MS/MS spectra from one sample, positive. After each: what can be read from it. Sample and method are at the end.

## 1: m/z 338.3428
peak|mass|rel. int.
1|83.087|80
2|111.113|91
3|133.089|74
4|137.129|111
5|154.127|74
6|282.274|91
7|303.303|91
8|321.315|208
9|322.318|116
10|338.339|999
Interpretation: Likely the lipid FA 22:1 amide (C22H43NO, [M+H]+). tR 461 s.

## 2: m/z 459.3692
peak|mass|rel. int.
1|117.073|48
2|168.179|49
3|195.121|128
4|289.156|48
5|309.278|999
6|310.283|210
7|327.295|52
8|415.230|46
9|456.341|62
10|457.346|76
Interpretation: C26H51O6+; most likely C26H50O6 as [M+H]+. No structure assigned. Class: Fatty Acyls. tR 461 s.
Peak formulas, by exact mass: 195.121 = C8H19O5+; 309.278 = C20H37O2+

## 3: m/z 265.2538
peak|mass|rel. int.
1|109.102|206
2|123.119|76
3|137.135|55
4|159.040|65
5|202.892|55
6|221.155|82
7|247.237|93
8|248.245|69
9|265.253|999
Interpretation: Ion formula C18H33O+; adduct and structure open. This scan alone may not settle the call. tR 466 s.

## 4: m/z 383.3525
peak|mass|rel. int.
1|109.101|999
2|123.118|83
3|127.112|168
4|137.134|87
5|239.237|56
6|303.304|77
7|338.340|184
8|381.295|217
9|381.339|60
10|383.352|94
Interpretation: C24H47O3+; most likely C24H46O3 as [M+H]+. No structure assigned. tR 468 s.
Peak formulas, by exact mass: 109.101 = C8H13+; 123.118 = C9H15+; 127.112 = C8H15O+; 239.237 = C16H31O+; 303.304 = C22H39+ (loss of C2H8O3); 383.352 = C24H47O3+ (precursor)

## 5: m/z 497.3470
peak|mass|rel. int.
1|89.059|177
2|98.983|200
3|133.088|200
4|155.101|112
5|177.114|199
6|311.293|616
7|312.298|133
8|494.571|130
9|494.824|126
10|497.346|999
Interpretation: Tentative composition C28H49O7+. tR 472 s.

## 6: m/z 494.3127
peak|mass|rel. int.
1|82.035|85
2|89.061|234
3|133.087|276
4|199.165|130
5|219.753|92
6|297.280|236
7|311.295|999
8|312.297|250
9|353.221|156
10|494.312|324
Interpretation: Fragments with one fitting formula: 133.087 C6H13O3+. Commonly read as 133.087 (polyethylene glycol unit), though other structures fit. tR 472 s.

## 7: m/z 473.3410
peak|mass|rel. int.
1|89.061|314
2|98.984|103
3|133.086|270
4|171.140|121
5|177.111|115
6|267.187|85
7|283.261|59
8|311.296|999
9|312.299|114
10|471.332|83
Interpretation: Tentative composition C31H46NaO2+. This scan alone may not settle the call. tR 474 s.

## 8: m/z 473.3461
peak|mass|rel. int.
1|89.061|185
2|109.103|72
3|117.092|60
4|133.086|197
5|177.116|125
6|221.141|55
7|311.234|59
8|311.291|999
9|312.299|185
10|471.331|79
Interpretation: Tentative composition C26H49O7+. This scan alone may not settle the call. Much of the strong signal is not assigned to this ion. tR 475 s.

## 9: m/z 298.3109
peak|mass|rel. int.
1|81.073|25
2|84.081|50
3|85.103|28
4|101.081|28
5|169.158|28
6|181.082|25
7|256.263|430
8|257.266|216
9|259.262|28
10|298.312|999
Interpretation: Losses from the precursor: C3H6 to 256.263. Fragments with one fitting formula: 84.081 C5H10N+. tR 475 s.

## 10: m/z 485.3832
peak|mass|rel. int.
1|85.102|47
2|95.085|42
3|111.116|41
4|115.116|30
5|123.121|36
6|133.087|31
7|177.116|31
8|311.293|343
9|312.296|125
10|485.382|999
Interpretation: Tentative composition C28H53O6+. tR 476 s.
Structure candidates for C28H52O6 [M+H]+, most likely first: C=C(C)C(=O)OCCOCCOCCOC(=O)CCCCCCCCCCCCCCCCC 19%; (2,4-dihydroxy-2-methyl-3-oxopentanoyl) docosanoate, CCCCCCCCCCCCCCCCCCCCCC(=O)OC(=O)C(C)(O)C(=O)C(C)O 3%; something else 78%
Peak formulas, by exact mass: 85.102 = C6H13+; 95.085 = C7H11+; 311.293 = C20H39O2+; 485.382 = C28H53O6+ (precursor)

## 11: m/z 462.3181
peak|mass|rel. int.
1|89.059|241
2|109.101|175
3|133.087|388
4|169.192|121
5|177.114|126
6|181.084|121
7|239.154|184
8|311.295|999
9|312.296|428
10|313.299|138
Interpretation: Tentative composition C27H44NO5+. This scan alone may not settle the call. tR 476 s.

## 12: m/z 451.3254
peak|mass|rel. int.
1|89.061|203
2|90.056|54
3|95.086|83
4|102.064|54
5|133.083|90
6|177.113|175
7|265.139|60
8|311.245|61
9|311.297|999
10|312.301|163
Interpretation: Fragments with one fitting formula: 95.086 C7H11+, 90.056 C3H8NO2+. tR 476 s.

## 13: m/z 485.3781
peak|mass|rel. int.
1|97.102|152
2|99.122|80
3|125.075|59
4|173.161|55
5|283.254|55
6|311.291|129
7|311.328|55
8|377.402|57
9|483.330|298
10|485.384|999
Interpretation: Fragments with one fitting formula: 97.102 C7H13+. tR 477 s.

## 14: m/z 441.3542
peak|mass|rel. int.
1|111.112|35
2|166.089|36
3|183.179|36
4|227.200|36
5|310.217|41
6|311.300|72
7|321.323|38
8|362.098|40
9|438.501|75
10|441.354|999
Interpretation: Tentative composition C26H49O5+. This scan alone may not settle the call. tR 478 s.

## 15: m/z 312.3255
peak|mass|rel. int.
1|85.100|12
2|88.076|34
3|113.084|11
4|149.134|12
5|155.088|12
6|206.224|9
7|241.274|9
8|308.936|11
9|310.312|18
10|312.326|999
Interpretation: Tentative composition C20H42NO+. tR 483 s.

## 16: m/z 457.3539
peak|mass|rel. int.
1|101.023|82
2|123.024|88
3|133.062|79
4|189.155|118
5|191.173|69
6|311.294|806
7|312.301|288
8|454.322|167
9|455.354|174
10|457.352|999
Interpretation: Tentative composition C26H49O6+. This scan alone may not settle the call. tR 484 s.
Peak formulas, by exact mass: 101.023 = C4H5O3+; 311.294 = C20H39O2+; 457.352 = C26H49O6+ (precursor)

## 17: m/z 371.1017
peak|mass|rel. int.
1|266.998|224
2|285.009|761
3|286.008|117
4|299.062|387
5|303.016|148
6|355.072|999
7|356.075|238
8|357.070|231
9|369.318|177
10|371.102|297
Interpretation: Likely siloxane background ion. tR 489 s.

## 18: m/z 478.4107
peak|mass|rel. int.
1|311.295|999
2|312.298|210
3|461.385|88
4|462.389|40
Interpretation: Ion formula C26H56NO6+; adduct and structure open. Much of the strong signal is not assigned to this ion. tR 489 s.

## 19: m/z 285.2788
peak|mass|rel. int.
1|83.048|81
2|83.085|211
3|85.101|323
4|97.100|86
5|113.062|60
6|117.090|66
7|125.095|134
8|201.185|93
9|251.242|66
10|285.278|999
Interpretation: Tentatively ethyl hexadecanoate, CCCCCCCCCCCCCCCC(=O)OCC or a related isomer (C18H36O2, [M+H]+). tR 490 s.

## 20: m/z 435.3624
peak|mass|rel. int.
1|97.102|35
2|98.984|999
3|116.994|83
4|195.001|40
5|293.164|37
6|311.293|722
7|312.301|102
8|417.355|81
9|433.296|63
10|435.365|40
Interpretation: Tentative composition C24H52O4P+. tR 491 s.
Structure candidates for C24H51O4P [M+H]+, most likely first: didodecyl hydrogen phosphate, CCCCCCCCCCCCOP(=O)(O)OCCCCCCCCCCCC 49%; something else 51%
Peak formulas, by exact mass: 98.984 = H4O4P+

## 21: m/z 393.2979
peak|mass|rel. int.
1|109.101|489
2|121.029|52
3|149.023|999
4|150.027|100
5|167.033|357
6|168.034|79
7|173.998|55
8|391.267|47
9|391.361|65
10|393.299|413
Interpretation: Tentative composition C24H41O4+. This scan alone may not settle the call. tR 501 s.
Structure candidates for C24H40O4 [M+H]+, most likely first: Muqubilin, CC(=CCCC1(C)CCC(C(C)C(=O)O)OO1)CCC1=C(C)CCCC1(C)C 23%; C=C1CCCC2C1(C)CCC(C)C2(C)CCC1(C)CCC(C(C)C(=O)O)OO1 10%; diacarperoxide D, CC1=C(CCC2(C)CCC(C(C)C(=O)O)OO2)C2(C)CCCC(C)(C)C2CC1 3%; something else 64%
Peak formulas, by exact mass: 109.101 = C8H13+; 149.023 = C8H5O3+; 167.033 = C8H7O4+; 393.299 = C24H41O4+ (precursor)

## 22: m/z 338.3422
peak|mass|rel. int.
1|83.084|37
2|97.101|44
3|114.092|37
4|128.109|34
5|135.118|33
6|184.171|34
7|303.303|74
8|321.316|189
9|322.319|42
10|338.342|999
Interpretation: A weak lead: FA 22:1 amide, C22H43NO, [M+H]+. tR 502 s.
Peak formulas, by exact mass: 97.101 = C7H13+; 114.092 = C6H12NO+; 303.303 = C22H39+ (loss of H2O + NH3); 321.316 = C22H41O+ (loss of NH3); 338.342 = C22H44NO+ (precursor)

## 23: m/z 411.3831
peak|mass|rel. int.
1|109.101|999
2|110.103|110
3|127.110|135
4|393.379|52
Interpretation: Tentative composition C26H51O3+. This scan alone may not settle the call. tR 502 s.
Peak formulas, by exact mass: 109.101 = C8H13+

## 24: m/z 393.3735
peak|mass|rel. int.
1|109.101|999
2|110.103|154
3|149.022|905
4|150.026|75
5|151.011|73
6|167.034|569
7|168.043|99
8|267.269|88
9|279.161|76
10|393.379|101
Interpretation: Tentative composition C26H49O2+. This scan alone may not settle the call. Much of the strong signal is not assigned to this ion. tR 502 s.

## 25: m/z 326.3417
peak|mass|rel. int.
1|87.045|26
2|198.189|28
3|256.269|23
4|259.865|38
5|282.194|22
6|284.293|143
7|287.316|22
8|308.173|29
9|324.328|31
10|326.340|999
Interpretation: Tentative composition C21H44NO+. tR 506 s.

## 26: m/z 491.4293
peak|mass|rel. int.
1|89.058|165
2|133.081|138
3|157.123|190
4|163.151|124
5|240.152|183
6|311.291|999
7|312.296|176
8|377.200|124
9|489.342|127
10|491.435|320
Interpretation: Tentative composition C28H59O6+. This scan alone may not settle the call. Much of the strong signal is not assigned to this ion. tR 510 s.

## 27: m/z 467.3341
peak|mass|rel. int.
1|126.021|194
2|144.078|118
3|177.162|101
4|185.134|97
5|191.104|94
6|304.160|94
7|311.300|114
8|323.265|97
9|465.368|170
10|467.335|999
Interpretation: Tentative composition C25H48NaO6+. Another ion of the same compound would help confirm this. tR 510 s.

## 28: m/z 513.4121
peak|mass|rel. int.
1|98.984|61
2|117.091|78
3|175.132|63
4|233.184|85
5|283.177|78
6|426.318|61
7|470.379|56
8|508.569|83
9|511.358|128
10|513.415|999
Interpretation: Tentative composition C28H58NaO6+. Another ion of the same compound would help confirm this. tR 512 s.

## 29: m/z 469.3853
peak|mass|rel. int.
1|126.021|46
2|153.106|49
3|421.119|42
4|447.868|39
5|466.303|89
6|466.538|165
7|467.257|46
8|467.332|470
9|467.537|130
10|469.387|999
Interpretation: Tentative composition C26H54NaO5+. Another ion of the same compound would help confirm this. tR 512 s.

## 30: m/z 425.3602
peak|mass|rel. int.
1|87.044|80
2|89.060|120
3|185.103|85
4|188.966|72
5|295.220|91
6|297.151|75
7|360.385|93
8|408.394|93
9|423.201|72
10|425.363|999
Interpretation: Tentative composition C26H49O4+. This scan alone may not settle the call. tR 513 s.

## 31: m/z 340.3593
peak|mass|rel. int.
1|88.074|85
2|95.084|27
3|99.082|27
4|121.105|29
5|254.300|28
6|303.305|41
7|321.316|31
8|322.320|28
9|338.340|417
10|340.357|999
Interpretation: Tentative composition C22H46NO+. This scan alone may not settle the call. tR 514 s.

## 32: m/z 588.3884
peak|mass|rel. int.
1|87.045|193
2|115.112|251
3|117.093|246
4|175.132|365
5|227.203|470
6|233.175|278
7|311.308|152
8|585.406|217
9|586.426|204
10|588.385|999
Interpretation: Tentative composition C34H54NO7+. This scan alone may not settle the call. tR 516 s.

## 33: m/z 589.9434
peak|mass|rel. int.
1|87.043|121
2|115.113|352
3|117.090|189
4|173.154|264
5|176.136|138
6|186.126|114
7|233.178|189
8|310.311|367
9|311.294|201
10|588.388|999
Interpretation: Fragments with one fitting formula: 87.043 C4H7O2+. tR 517 s.

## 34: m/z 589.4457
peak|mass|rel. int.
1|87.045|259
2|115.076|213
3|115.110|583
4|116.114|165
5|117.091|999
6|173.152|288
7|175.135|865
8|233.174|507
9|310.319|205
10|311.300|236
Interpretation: Tentative composition C36H61O6+. This scan alone may not settle the call. tR 519 s.

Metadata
Species: Homo sapiens
Acquired on: maXis impact HD
This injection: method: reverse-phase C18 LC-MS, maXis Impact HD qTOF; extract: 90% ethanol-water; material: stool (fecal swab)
Data set: American Gut Phase 1 - Metabolomics
Tags: human, stool, fecal, metabolome
MassIVE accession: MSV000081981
